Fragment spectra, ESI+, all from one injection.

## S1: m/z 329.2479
strong (over 25%)	81.0701 [C6H9+] / 91.0543 [C7H7+] / 93.0701 [C7H9+] / 117.0701 [C9H9+] / 131.0859 [C10H11+] / 159.1171 [C12H15+] / 329.2478 [precursor]
weak (up to 25%)	67.0546 [C5H7+] / 69.0703 [C5H9+] / 79.0544 [C6H7+] / 83.0856 [C6H11+] / 90.9766 / 95.0857 [C7H11+] / 105.0701 [C8H9+] / 107.0856 [C8H11+] / 109.1014 [C8H13+] / 119.0859 [C9H11+] / 121.1014 [C9H13+] / 133.1014 [C10H13+] / 135.1171 [C10H15+] / 143.0859 [C11H11+] / 145.1015 [C11H13+] / 147.1170 [C11H15+] / 149.1328 [C11H17+] / 157.1016 [C12H13+] / 161.1325 [C12H17+] / 171.1172 [C13H15+] / 173.1329 [C13H17+] / 183.1175 [C14H15+] / 185.1328 [C14H17+] / 187.1485 [C14H19+] / 201.1643 [C15H21+] / 215.1796 [C16H23+] / 220.9352 / 263.2005 [C17H27O2+ (C5H6 lost)] / 311.2364
Assignment: Probably FA 22:5;O, C22H34O3, as [M+H-H2O]+. It comes off at 331 s.

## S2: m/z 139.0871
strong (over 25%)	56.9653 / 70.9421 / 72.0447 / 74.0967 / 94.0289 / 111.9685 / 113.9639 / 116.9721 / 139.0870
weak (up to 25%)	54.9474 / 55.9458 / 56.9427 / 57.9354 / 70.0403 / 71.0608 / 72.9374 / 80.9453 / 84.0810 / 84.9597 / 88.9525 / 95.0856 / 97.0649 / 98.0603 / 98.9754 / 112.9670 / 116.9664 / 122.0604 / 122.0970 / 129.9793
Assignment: Losses from the precursor: C2H7N to 94.0289. Low-mass fragments fit 122.0604 C7H8NO+, 98.0603 C5H8NO+, 97.0649 C6H9O+, 95.0856 C7H11+, 94.0289 C5H4NO+, 84.0810 C5H10N+, 74.0967 C4H12N+, 72.0447 C3H6NO+, 71.0608 C3H7N2+, 70.0403 C2H4N3+. No formula scored well. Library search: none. It comes off at 143 s.

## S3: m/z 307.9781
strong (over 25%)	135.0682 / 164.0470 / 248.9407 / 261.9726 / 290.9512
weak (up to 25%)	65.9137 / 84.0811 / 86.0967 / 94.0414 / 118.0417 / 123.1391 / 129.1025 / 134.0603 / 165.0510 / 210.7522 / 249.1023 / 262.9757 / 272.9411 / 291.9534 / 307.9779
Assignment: Reads as metal adduct ion. It comes off at 62 s.

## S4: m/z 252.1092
strong (over 25%)	136.0622 [C5H6N5+] / 136.0761 [C8H10NO+] / 137.0462 [C5H5N4O+]
weak (up to 25%)	74.0603 [C3H8NO+] / 86.0966 / 99.0442 / 110.0715 / 116.0709 / 117.0549 [C5H9O3+] / 119.0495 / 150.0586
Assignment: [M+H]+ of C10H13N5O3; best candidate, uncertain: Deoxyadenosine, Nc1ncnc2c1ncn2C1CC(O)C(CO)O1. Likely class: Purine nucleosides. It comes off at 23 s.
Possible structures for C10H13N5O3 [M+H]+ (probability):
  Deoxyadenosine, Nc1ncnc2c1ncn2C1CC(O)C(CO)O1, p=0.64
  none of these, p=0.36

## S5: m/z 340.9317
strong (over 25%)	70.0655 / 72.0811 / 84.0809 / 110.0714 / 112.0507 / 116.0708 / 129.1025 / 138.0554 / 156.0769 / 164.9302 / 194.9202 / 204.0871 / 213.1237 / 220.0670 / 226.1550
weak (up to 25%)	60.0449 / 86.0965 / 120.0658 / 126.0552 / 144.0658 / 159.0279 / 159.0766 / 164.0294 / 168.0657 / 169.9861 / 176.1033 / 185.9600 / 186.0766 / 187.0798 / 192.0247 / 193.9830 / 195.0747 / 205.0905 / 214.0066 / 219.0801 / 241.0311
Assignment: Low-mass fragments fit 138.0554 C7H8NO2+, 129.1025 C6H13N2O+, 126.0552 C6H8NO2+, 120.0658 C4H10NO3+, 116.0708 C5H10NO2+, 112.0507 C4H6N3O+, 110.0714 C5H8N3+, 86.0965 C5H12N+, 84.0809 C5H10N+, 72.0811 C4H10N+, 70.0655 C4H8N+, 60.0449 C2H6NO+. No formula scored well. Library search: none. It comes off at 15 s.

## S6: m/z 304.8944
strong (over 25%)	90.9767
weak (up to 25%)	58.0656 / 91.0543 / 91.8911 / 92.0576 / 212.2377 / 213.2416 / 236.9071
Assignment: Low-mass fragments fit 91.0543 C7H7+, 58.0656 C3H8N+. No formula scored well. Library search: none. It comes off at 302 s.

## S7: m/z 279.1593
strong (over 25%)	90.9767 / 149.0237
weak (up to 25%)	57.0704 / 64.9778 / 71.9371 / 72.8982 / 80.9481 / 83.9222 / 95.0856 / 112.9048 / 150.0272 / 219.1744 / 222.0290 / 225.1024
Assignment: The ion is C16H23O4+. Some main peaks are unassigned, so the spectrum may be mixed. It comes off at 389 s.

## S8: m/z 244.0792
strong (over 25%)	70.0655 [C4H8N+] / 84.0809 [C5H10N+] / 100.0758 [C5H10NO+] / 112.1122 / 129.1389 / 171.1494 / 244.0793 [precursor]
weak (up to 25%)	72.0811 [C4H10N+] / 83.0606 / 84.0445 [C4H6NO+] / 85.0842 / 86.0965 [C5H12N+] / 101.1074 / 104.1070 [C5H14NO+] / 110.0714 / 112.0506 / 113.0712 / 116.0708 [C5H10NO2+] / 118.0864 [C5H12NO2+] / 126.0123 / 129.1025 / 134.0451 [C4H8NO4+] / 143.0317 [C4H8NaO4+] / 147.0767 / 147.1130 / 156.0769 / 181.0609 / 181.0973 / 209.0557 / 209.0924 / 209.1286 / 226.0687 [C8H13NNaO5+ (H2O lost)] / 226.1188 / 226.1553 / 227.1028 / 227.1394
Assignment: Likely formula C8H15NO6 ([M+Na]+, ion C8H15NNaO6+). This scan alone may not settle the call. It comes off at 17 s.
Possible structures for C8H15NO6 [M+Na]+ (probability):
  N-acetylglucosamine, CC(=O)NC1C(O)OC(CO)C(O)C1O, p=0.20
  CN(C=O)C1C(O)OC(CO)C(O)C1O, p=0.11
  N-Acetyl-D-Mannosamine, CC(=O)NC(C=O)C(O)C(O)C(O)CO, p=0.07
  none of these, p=0.62

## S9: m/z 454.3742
strong (over 25%)	89.0598 [C4H9O2+] / 133.0863 [C6H13O3+] / 283.1753 [C12H27O7+]
weak (up to 25%)	50.0647 / 59.0303 / 67.0691 / 73.0914 / 80.9481 / 90.9769 / 92.9556 / 176.8990 / 177.1127 [C8H17O4+] / 205.9070 / 210.9471 / 357.1050 / 420.0073
Assignment: Tentatively CCCCCCCCCCCOCCOCCOCCOCCOCCOCCO or a related isomer (C23H48O7, [M+NH4]+). Likely class: Organooxygen compounds. This scan alone may not settle the call. It comes off at 338 s.
Possible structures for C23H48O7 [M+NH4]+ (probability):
  CCCCCCCCCCCOCCOCCOCCOCCOCCOCCO, p=0.61
  none of these, p=0.39

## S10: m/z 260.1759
strong (over 25%)	84.0445 [C4H6NO+] / 86.0965 [C5H12N+] / 98.0965 [C6H12N+] / 132.1022 / 197.1289 / 243.1340
weak (up to 25%)	69.0703 / 83.0605 [C4H7N2+] / 84.0809 [C5H10N+] / 84.9598 / 87.0999 / 91.8919 / 102.0551 / 129.0661 / 129.1026 [C6H13N2O+] / 135.0680 / 138.0551 / 141.0667 / 143.1183 [C7H15N2O+] / 196.1449 / 198.1322 / 213.9866 / 215.9844 / 225.1234 / 237.9084 / 242.1499 / 242.1652 [C15H20N3+ (H2O lost)] / 242.9654 / 243.1498 [C15H19N2O+ (NH3 lost)] / 260.1757 [precursor]
Assignment: Tentative composition C15H22N3O+. It comes off at 38 s.
Possible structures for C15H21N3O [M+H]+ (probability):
  Primaquine, COc1cc(NC(C)CCCN)c2ncccc2c1, p=0.12
  NCCCCCNCC(=O)c1c[nH]c2ccccc12 (in silico), p=0.05
  none of these, p=0.83

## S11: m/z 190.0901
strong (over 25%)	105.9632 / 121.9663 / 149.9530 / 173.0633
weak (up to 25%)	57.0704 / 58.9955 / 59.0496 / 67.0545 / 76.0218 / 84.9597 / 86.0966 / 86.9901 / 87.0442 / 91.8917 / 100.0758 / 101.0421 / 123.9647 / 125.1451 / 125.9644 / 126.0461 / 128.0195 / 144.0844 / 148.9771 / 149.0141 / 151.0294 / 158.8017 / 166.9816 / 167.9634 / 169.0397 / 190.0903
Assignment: Tentative composition C8H16NO2S+. This scan alone may not settle the call. Some main peaks are unassigned, so the spectrum may be mixed. It comes off at 119 s.

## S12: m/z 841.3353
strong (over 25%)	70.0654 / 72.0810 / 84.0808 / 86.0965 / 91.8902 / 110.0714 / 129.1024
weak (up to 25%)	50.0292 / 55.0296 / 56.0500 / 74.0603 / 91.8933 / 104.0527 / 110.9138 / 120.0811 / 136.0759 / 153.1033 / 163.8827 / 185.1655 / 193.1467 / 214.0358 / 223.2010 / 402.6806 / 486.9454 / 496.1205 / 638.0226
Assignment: Low-mass fragments fit 136.0759 C8H10NO+, 129.1024 C6H13N2O+, 120.0811 C8H10N+, 110.0714 C5H8N3+, 86.0965 C5H12N+, 84.0808 C5H10N+, 74.0603 C3H8NO+, 72.0810 C4H10N+, 70.0654 C4H8N+, 56.0500 C3H6N+, 55.0296 C2H3N2+. No formula scored well. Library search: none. It comes off at 246 s.

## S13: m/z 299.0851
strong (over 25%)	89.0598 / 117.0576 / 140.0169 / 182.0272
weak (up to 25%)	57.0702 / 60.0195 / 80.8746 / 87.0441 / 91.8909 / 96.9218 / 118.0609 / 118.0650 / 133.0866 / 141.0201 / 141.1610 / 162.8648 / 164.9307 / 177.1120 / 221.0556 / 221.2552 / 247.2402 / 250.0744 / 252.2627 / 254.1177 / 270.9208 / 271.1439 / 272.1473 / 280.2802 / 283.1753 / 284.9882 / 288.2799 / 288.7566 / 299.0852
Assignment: Low-mass fragments fit 133.0866 C6H13O3+, 118.0650 C8H8N+, 89.0598 C4H9O2+, 87.0441 C4H7O2+. No formula scored well. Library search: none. It comes off at 217 s.

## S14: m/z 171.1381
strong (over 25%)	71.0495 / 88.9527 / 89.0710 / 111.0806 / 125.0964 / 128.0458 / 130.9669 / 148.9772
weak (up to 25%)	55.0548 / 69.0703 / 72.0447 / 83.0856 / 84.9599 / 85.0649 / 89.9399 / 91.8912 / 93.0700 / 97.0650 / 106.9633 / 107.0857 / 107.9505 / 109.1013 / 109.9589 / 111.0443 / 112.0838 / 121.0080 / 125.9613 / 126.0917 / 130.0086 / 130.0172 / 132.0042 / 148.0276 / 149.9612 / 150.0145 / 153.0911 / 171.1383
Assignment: Likely formula C10H18O2 ([M+H]+, ion C10H19O2+). Some main peaks are unassigned, so the spectrum may be mixed. It comes off at 147 s.

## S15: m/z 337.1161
strong (over 25%)	85.0285 [C4H5O2+] / 211.0605 [C11H10NNaO2+•] / 337.1159 [precursor]
weak (up to 25%)	60.0812 [C3H10N+] / 61.9945 / 90.9767 / 91.8915 / 93.0700 [C7H9+] / 93.8802 / 137.0575 [C6H10NaO2+] / 143.9782 / 144.8422 / 196.8901 / 209.0786 [C9H14NaO4+] / 250.1743 / 251.2901 / 254.0659 [C12H11N2NaO3+•] / 279.1589 / 308.0954
Assignment: Likely formula C17H18N2O4 ([M+Na]+, ion C17H18N2NaO4+). Another ion of the same compound would help confirm this. It comes off at 223 s.

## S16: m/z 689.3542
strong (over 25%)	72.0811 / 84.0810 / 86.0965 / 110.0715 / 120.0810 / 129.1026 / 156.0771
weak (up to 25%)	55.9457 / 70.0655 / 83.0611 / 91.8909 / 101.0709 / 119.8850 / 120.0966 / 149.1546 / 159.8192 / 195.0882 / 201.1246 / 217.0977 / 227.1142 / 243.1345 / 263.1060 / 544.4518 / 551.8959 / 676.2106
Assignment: Low-mass fragments fit 156.0771 C6H10N3O2+, 129.1026 C6H13N2O+, 120.0810 C8H10N+, 110.0715 C5H8N3+, 101.0709 C4H9N2O+, 86.0965 C5H12N+, 84.0810 C5H10N+, 72.0811 C4H10N+, 70.0655 C4H8N+. No formula scored well. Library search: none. It comes off at 152 s.

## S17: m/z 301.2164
strong (over 25%)	67.0546 [C5H7+] / 69.0702 [C5H9+] / 79.0544 [C6H7+] / 81.0701 [C6H9+] / 89.0598 / 90.9769 / 93.0700 [C7H9+] / 95.0854 [C7H11+] / 105.0702 [C8H9+] / 106.0864 / 117.0699 [C9H9+] / 119.0858 [C9H11+] / 129.0702 [C10H9+] / 131.0858 [C10H11+] / 133.0862 / 143.0858 [C11H11+] / 157.1015 [C12H13+] / 185.0964 [C13H13O+] / 283.1747 / 283.2061 [C20H27O+ (H2O lost)] / 284.2945 / 301.2162 [precursor]
weak (up to 25%)	57.0704 [C4H9+] / 88.0758 / 91.0541 [C7H7+] / 96.9220 / 107.0854 [C8H11+] / 135.1171 [C10H15+] / 145.1016 [C11H13+] / 150.1963 / 155.0862 [C12H11+] / 159.1173 [C12H15+] / 171.1170 [C13H15+] / 180.1018 / 185.1325 [C14H17+] / 199.1127 [C14H15O+]
Assignment: Tentative composition C20H29O2+. It comes off at 288 s.

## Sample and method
Organism or sample type: Homo sapiens
Acquired on: Q Exactive
Preparation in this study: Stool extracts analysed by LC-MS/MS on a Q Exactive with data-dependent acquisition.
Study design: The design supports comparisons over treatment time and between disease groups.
Run details: time: week 2; material: feces; clinical group: ulcerative colitis
Data set: Untargeted Metabolomics Samples UCSD
